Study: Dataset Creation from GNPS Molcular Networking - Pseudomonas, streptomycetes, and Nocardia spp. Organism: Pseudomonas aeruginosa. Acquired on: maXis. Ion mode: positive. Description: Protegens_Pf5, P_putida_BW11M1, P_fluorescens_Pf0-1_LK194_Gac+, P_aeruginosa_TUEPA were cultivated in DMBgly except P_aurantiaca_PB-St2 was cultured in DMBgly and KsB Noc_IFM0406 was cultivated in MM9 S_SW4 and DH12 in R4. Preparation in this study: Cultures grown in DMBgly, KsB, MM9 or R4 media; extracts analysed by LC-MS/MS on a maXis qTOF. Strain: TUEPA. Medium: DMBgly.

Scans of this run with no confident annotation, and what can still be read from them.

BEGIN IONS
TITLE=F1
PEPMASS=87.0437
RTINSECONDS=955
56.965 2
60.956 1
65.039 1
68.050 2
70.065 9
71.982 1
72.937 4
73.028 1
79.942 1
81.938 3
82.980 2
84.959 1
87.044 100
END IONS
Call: Fragments with one fitting formula: 73.028 C3H5O2+.

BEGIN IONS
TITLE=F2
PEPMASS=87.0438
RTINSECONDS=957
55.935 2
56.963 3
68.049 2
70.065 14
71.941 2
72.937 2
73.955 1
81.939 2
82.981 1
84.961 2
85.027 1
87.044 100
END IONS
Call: Unassigned.

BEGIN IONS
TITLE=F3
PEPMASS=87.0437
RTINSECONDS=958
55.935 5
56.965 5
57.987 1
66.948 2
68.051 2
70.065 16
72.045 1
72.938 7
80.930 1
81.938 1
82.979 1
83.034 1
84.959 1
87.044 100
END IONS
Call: Unassigned.

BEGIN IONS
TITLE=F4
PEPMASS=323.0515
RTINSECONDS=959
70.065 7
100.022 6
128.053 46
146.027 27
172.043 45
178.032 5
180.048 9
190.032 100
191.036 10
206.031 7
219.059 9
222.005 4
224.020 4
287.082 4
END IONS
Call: Tentatively CN1C(C(=O)O)CSC1c1csc(-c2ccccc2O)n1 or a related isomer (C14H14N2O3S2, [M+H]+). (p = 0.50).
Possible structures for C14H14N2O3S2 [M+H]+ (probability): CN1C(C(=O)O)CSC1c1csc(-c2ccccc2O)n1, p=20%; other, p=80%
Peak formulas, by exact mass: 70.065 C4H8N+; 100.022 C4H6NS+; 128.053 C6H10NS+; 146.027 C5H8NO2S+; 172.043 C7H10NO2S+; 178.032 C9H8NOS+; 180.048 C9H10NOS+; 219.059 C11H11N2OS+; 222.005 C10H8NOS2+; 224.020 C10H10NOS2+

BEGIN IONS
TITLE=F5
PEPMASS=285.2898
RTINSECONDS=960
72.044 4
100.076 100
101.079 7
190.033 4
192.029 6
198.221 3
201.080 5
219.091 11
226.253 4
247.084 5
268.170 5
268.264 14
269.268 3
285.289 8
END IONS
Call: Mass differences fit NH3 to 268.264. Candidate ion formulas, none certain: C17H37N2O+ 0.74. Top candidate: [M+H]+ of C17H36N2O. If C17H37N2O+: assigned ions: 268.264 C17H34NO+, 100.076 C5H10NO+.

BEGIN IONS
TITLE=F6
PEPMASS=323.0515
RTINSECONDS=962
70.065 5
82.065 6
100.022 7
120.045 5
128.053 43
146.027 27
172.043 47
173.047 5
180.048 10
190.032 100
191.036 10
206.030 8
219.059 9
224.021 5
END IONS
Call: Tentatively CN1C(C(=O)O)CSC1c1csc(-c2ccccc2O)n1 or a related isomer (C14H14N2O3S2, [M+H]+). (p = 0.50).
Possible structures for C14H14N2O3S2 [M+H]+ (probability): CN1C(C(=O)O)CSC1c1csc(-c2ccccc2O)n1, p=20%; other, p=80%
Peak formulas, by exact mass: 70.065 C4H8N+; 82.065 C5H8N+; 100.022 C4H6NS+; 120.045 C7H6NO+; 128.053 C6H10NS+; 146.027 C5H8NO2S+; 172.043 C7H10NO2S+; 180.048 C9H10NOS+; 219.059 C11H11N2OS+; 224.021 C10H10NOS2+

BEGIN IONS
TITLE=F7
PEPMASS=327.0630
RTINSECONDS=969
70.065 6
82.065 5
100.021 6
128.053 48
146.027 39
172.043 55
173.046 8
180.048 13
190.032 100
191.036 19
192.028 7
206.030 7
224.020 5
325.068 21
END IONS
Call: Fragments with one fitting formula: 82.065 C5H8N+, 70.065 C4H8N+.

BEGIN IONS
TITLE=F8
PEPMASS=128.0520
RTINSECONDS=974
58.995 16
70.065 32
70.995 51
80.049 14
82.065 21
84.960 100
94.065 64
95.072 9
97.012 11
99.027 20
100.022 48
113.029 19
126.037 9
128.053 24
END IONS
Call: Best ion formula, uncertain: C6H10NS+. May be an in-source fragment. (p = 0.76).
Peak formulas, by exact mass: 58.995 C2H3S+; 70.065 C4H8N+; 70.995 C3H3S+; 80.049 C5H6N+; 82.065 C5H8N+; 94.065 C6H8N+; 99.027 C5H7S+; 100.022 C4H6NS+; 128.053 C6H10NS+ (precursor)

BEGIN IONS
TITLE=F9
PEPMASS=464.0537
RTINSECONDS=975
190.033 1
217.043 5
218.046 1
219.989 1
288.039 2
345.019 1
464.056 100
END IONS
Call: Unassigned.

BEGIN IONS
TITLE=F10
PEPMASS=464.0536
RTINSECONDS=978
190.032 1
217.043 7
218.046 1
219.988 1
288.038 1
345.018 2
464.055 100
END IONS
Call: Not annotated.

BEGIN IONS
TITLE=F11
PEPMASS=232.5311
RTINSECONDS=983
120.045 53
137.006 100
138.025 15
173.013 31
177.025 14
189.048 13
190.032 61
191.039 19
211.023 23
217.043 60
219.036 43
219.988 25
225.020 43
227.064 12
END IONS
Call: Unassigned.

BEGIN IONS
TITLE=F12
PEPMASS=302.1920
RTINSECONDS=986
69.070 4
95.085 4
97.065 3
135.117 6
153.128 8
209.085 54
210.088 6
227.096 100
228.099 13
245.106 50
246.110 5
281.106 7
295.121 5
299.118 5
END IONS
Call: Fragments with one fitting formula: 135.117 C10H15+.

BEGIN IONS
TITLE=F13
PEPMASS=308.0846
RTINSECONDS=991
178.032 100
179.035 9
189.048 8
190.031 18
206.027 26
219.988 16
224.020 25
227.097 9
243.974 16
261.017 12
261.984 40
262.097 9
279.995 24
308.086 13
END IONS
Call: Not annotated.

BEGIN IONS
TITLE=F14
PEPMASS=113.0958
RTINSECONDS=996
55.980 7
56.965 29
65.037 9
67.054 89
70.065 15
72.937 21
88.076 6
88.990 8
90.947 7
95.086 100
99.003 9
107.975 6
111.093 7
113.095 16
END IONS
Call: Mass differences fit H2O to 95.086, C2H6O to 67.054. Fragments with one fitting formula: 95.086 C7H11+, 70.065 C4H8N+, 67.054 C5H7+. Commonly read as 70.065 (proline immonium), though other structures fit.

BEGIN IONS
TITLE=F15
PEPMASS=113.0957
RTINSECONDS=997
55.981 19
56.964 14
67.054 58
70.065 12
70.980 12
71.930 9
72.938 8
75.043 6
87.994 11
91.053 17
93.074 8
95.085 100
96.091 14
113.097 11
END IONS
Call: Mass differences fit H2O to 95.085, C2H6O to 67.054. Fragments with one fitting formula: 95.085 C7H11+, 70.065 C4H8N+, 67.054 C5H7+.

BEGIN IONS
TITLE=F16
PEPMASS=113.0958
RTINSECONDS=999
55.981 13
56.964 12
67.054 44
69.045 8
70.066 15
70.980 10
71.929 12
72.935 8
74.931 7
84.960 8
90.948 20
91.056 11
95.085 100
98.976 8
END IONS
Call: Mass differences fit H2O to 95.085, C2H6O to 67.054. Fragments with one fitting formula: 95.085 C7H11+, 69.045 C3H5N2+, 67.054 C5H7+.

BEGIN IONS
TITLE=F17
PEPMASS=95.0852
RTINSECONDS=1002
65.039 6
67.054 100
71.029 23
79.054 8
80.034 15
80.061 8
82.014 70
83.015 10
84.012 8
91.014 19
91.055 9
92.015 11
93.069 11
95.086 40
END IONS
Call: Composition C7H11+; not identified further. A better scan would help confirm this.

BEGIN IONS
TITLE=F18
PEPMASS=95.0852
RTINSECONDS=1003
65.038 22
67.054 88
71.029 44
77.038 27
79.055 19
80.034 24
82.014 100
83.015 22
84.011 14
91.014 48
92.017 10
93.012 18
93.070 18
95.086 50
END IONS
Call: Composition C7H11+; not identified further. A better scan would help confirm this. Some main peaks are unassigned, so the spectrum may be mixed.

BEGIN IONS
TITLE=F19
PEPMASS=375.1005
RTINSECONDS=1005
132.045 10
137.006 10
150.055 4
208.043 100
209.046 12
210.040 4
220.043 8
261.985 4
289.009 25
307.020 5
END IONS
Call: Candidate ion formulas, none certain: C18H19N2O5S+ 0.50.

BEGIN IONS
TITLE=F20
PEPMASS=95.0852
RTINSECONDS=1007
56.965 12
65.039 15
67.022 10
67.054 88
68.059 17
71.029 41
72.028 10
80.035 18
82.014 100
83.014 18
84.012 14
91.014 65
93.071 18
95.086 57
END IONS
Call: Composition C7H11+; not identified further. A better scan would help confirm this. Some main peaks are unassigned, so the spectrum may be mixed.

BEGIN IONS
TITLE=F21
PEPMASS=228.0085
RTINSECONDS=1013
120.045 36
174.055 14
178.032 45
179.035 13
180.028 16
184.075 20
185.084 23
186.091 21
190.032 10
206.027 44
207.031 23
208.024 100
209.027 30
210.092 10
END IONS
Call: Best ion formula, uncertain: C10H7NNaO2S+. This ion alone may not settle the call. Some main peaks are unassigned, so the spectrum may be mixed.

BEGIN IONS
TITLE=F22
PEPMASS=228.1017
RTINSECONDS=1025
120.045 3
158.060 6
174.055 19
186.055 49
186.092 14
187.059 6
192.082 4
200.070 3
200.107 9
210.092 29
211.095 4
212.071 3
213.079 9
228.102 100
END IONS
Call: [M+H]+ of C14H13NO2, probably 2,2-dimethyl-4aH-pyrano[3,2-c]quinolin-5-one, CC1(C)C=CC2C(=O)N=c3ccccc3=C2O1. Likely class: Quinolines and derivatives. (p = 0.71).
Possible structures for C14H13NO2 [M+H]+ (probability): 2,2-dimethyl-4aH-pyrano[3,2-c]quinolin-5-one, CC1(C)C=CC2C(=O)N=c3ccccc3=C2O1, p=71%; other, p=29%
Peak formulas, by exact mass: 120.045 C7H6NO+; 158.060 C10H8NO+; 174.055 C10H8NO2+; 186.055 C11H8NO2+; 186.092 C12H12NO+; 192.082 C14H10N+; 200.070 C12H10NO2+; 200.107 C13H14NO+; 210.092 C14H12NO+; 212.071 C13H10NO2+; 213.079 C13H11NO2+•; 228.102 C14H14NO2+ (precursor)

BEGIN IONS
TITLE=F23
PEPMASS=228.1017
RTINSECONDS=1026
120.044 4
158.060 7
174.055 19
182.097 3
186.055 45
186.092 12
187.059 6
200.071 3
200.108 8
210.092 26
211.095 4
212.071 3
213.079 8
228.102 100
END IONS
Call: [M+H]+ of C14H13NO2, probably 2,2-dimethyl-4aH-pyrano[3,2-c]quinolin-5-one, CC1(C)C=CC2C(=O)N=c3ccccc3=C2O1. Likely class: Quinolines and derivatives. (p = 0.71).
Possible structures for C14H13NO2 [M+H]+ (probability): 2,2-dimethyl-4aH-pyrano[3,2-c]quinolin-5-one, CC1(C)C=CC2C(=O)N=c3ccccc3=C2O1, p=71%; other, p=29%
Peak formulas, by exact mass: 120.044 C7H6NO+; 158.060 C10H8NO+; 174.055 C10H8NO2+; 182.097 C13H12N+; 186.055 C11H8NO2+; 186.092 C12H12NO+; 200.071 C12H10NO2+; 200.108 C13H14NO+; 210.092 C14H12NO+; 212.071 C13H10NO2+; 213.079 C13H11NO2+•; 228.102 C14H14NO2+ (precursor)

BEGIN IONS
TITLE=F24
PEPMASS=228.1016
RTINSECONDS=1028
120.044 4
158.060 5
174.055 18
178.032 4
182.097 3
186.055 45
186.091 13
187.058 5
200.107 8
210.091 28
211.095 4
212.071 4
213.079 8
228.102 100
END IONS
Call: [M+H]+ of C14H13NO2, probably 2,2-dimethyl-4aH-pyrano[3,2-c]quinolin-5-one, CC1(C)C=CC2C(=O)N=c3ccccc3=C2O1. Likely class: Quinolines and derivatives. (p = 0.71).
Possible structures for C14H13NO2 [M+H]+ (probability): 2,2-dimethyl-4aH-pyrano[3,2-c]quinolin-5-one, CC1(C)C=CC2C(=O)N=c3ccccc3=C2O1, p=71%; other, p=29%
Peak formulas, by exact mass: 120.044 C7H6NO+; 158.060 C10H8NO+; 174.055 C10H8NO2+; 182.097 C13H12N+; 186.055 C11H8NO2+; 186.091 C12H12NO+; 200.107 C13H14NO+; 210.091 C14H12NO+; 212.071 C13H10NO2+; 213.079 C13H11NO2+•; 228.102 C14H14NO2+ (precursor)

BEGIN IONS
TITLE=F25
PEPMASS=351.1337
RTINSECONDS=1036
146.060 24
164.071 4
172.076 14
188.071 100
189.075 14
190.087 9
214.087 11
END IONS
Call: Likely formula C20H18N2O4 ([M+H]+, ion C20H19N2O4+). (p = 0.75).
Peak formulas, by exact mass: 146.060 C9H8NO+; 164.071 C9H10NO2+; 172.076 C11H10NO+; 188.071 C11H10NO2+; 190.087 C11H12NO2+; 214.087 C13H12NO2+

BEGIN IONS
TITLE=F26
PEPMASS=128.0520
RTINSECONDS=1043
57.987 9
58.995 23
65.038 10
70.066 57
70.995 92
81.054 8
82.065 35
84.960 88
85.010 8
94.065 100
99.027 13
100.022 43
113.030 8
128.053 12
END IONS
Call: Best ion formula, uncertain: C6H10NS+. A better scan would help confirm this. (p = 0.64).
Possible structures for C6H9NS [M+H]+ (probability): 2,4,5-Trimethylthiazole, Cc1nc(C)c(C)s1, p=17%; 5-Ethyl-2-methylthiazole, CCc1cnc(C)s1, p=12%; other, p=71%
Peak formulas, by exact mass: 58.995 C2H3S+; 65.038 C5H5+; 70.066 C4H8N+; 70.995 C3H3S+; 82.065 C5H8N+; 85.010 C4H5S+; 94.065 C6H8N+; 99.027 C5H7S+; 100.022 C4H6NS+; 128.053 C6H10NS+ (precursor)

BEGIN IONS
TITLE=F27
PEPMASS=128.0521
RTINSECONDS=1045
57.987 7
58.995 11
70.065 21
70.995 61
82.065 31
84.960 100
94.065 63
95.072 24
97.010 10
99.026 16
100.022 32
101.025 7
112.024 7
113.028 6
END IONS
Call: Best ion formula, uncertain: C6H10NS+. A better scan would help confirm this. (p = 0.67).
Possible structures for C6H9NS [M+H]+ (probability): 2,4,5-Trimethylthiazole, Cc1nc(C)c(C)s1, p=19%; 5-Ethyl-2-methylthiazole, CCc1cnc(C)s1, p=14%; 2-[[(1E)-buta-1,3-dienyl]amino]ethenethiol, C=CC=CNC=CS, p=3%; other, p=64%
Peak formulas, by exact mass: 58.995 C2H3S+; 70.065 C4H8N+; 70.995 C3H3S+; 82.065 C5H8N+; 94.065 C6H8N+; 97.010 C5H5S+; 99.026 C5H7S+; 100.022 C4H6NS+

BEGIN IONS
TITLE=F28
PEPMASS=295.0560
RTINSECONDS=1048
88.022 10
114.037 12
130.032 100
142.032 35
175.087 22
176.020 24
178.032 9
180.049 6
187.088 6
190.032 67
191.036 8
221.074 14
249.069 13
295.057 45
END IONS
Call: Likely formula C13H14N2O2S2 ([M+H]+, ion C13H15N2O2S2+). (p = 0.86).
Possible structures for C13H14N2O2S2 [M+H]+ (probability): CN1C(=O)CSC1C1CSC(c2ccccc2O)=N1 (in silico), p=19%; other, p=81%
Peak formulas, by exact mass: 88.022 C3H6NS+; 114.037 C5H8NS+; 130.032 C5H8NOS+; 142.032 C6H8NOS+; 175.087 C10H11N2O+; 176.020 C6H10NOS2+; 178.032 C9H8NOS+; 187.088 C11H11N2O+; 221.074 C11H13N2OS+; 249.069 C12H13N2O2S+; 295.057 C13H15N2O2S2+ (precursor)

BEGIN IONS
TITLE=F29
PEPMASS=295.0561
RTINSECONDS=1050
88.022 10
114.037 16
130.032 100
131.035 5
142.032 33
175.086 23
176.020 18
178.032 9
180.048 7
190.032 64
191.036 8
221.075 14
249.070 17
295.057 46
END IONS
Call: Likely formula C13H14N2O2S2 ([M+H]+, ion C13H15N2O2S2+). (p = 0.86).
Possible structures for C13H14N2O2S2 [M+H]+ (probability): CN1C(=O)CSC1C1CSC(c2ccccc2O)=N1 (in silico), p=19%; other, p=81%
Peak formulas, by exact mass: 88.022 C3H6NS+; 114.037 C5H8NS+; 130.032 C5H8NOS+; 142.032 C6H8NOS+; 175.086 C10H11N2O+; 176.020 C6H10NOS2+; 178.032 C9H8NOS+; 180.048 C9H10NOS+; 221.075 C11H13N2OS+; 249.070 C12H13N2O2S+; 295.057 C13H15N2O2S2+ (precursor)
